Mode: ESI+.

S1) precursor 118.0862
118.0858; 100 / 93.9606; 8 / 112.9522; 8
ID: Tentative composition C5H12NO2+. A better scan would help confirm this. RT = 493 s

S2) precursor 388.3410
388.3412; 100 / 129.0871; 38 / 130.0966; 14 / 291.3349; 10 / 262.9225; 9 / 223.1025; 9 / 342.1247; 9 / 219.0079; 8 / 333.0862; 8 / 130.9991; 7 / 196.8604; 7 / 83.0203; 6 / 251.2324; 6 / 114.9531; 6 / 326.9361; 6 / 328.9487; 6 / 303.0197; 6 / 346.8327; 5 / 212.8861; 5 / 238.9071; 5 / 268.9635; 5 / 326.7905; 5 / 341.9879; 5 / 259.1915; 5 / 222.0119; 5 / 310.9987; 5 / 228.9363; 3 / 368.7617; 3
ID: Tentative composition C22H46NO4+. A better scan would help confirm this. RT = 498 s

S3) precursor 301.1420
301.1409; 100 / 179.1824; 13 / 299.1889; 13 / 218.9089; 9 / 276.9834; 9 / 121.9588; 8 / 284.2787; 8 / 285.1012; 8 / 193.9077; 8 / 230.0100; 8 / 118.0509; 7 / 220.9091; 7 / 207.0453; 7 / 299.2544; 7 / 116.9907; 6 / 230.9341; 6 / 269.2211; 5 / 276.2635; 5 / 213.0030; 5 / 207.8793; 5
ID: Ion formula C16H22NaO4+; adduct and structure open. Another ion of the same compound would help confirm this. RT = 519 s

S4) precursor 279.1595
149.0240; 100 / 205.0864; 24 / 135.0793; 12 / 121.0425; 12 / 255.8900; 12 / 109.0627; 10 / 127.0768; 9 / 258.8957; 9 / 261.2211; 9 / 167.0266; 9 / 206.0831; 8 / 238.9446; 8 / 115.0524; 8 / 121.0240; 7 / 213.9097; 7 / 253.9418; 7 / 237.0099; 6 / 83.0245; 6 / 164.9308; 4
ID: [M+H]+ of C16H22O4; a weak lead is Dibutyl phthalate, CCCCOC(=O)c1ccccc1C(=O)OCCCC or something close to it. RT = 522 s.
Candidates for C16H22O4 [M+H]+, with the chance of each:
- Dibutyl phthalate, CCCCOC(=O)c1ccccc1C(=O)OCCCC: 0.22
- Diisobutyl phthalate, CC(C)COC(=O)c1ccccc1C(=O)OCC(C)C: 0.05
- something else: 0.73
Peak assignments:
- 205.0864 C12H13O3+
- 149.0240 C8H5O3+
- 135.0793 C9H11O+

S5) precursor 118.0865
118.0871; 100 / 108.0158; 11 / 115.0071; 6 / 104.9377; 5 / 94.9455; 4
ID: Ion formula C5H12NO2+; adduct and structure open. RT = 524 s

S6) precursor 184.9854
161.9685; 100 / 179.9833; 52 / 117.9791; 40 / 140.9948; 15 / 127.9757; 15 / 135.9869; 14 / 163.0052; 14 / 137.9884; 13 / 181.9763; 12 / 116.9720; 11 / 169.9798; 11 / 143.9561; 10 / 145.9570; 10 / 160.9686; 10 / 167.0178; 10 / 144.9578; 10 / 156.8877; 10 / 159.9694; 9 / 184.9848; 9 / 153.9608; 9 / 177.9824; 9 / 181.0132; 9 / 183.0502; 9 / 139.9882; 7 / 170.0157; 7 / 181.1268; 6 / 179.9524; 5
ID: Likely inorganic or metal-containing ion. RT = 536 s

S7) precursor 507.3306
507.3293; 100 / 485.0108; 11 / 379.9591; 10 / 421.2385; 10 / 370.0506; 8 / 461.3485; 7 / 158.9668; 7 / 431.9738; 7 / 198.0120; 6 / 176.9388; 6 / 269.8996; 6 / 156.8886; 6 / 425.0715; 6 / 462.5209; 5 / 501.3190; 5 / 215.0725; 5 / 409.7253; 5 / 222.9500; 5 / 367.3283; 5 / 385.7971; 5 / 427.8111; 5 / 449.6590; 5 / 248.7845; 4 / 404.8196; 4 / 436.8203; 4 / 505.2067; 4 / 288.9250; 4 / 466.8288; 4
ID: Tentative composition C27H48NaO7+. Another ion of the same compound would help confirm this. RT = 537 s

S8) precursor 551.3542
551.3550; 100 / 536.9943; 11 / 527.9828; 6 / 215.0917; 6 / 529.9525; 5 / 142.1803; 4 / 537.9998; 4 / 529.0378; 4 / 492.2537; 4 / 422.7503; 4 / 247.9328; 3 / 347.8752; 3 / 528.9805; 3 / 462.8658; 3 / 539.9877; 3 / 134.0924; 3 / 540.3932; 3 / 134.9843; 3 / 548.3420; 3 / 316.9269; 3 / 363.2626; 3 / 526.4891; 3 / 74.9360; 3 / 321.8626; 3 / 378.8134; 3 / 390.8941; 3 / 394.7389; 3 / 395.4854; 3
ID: Tentative composition C29H52NaO8+. Another ion of the same compound would help confirm this. RT = 539 s

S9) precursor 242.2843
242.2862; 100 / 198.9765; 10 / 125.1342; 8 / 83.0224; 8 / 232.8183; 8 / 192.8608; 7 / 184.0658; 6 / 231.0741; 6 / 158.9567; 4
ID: Tentative composition C16H36N+. RT = 541 s

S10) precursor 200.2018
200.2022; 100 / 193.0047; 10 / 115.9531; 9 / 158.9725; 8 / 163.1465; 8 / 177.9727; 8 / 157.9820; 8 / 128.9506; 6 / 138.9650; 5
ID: Tentative composition C12H26NO+. A better scan would help confirm this. RT = 547 s

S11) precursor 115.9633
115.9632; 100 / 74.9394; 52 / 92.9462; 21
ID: Likely inorganic or metal-containing ion. A better scan would help confirm this. RT = 552 s

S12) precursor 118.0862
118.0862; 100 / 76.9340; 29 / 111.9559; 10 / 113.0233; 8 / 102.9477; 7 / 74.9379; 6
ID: Ion formula C5H12NO2+; adduct and structure open. RT = 563 s

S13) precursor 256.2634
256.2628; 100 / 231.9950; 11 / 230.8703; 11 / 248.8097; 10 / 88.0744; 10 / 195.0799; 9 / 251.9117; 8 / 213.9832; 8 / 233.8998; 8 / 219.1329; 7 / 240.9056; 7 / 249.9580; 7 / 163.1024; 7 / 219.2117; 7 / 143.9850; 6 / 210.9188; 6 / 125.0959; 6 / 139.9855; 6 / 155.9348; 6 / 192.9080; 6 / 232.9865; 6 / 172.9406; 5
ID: Tentative composition C16H34NO+. A better scan would help confirm this. RT = 589 s

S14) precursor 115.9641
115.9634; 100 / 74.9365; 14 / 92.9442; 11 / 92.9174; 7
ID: Likely inorganic or metal-containing ion. A better scan would help confirm this. RT = 594 s

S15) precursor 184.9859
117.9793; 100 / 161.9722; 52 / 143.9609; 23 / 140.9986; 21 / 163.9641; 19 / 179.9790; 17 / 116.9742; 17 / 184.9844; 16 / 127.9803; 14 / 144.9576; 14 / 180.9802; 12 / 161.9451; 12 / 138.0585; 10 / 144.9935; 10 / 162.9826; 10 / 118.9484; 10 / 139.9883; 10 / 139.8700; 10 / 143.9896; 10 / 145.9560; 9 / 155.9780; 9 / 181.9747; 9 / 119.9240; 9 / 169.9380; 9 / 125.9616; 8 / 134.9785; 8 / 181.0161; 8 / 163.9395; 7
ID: Likely inorganic or metal-containing ion. RT = 606 s

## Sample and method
Species: Mus musculus
Mass spectrometer: Bruker impact HD (Q-TOF)
Preparation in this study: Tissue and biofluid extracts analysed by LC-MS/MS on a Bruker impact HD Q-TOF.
Sample: treatment: poly(I:C) (maternal immune stimulation); material: urine; time: embryonic day 17.5
Data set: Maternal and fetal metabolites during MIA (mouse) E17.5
Tags: Microbiome, pregnancy, fetomaternal
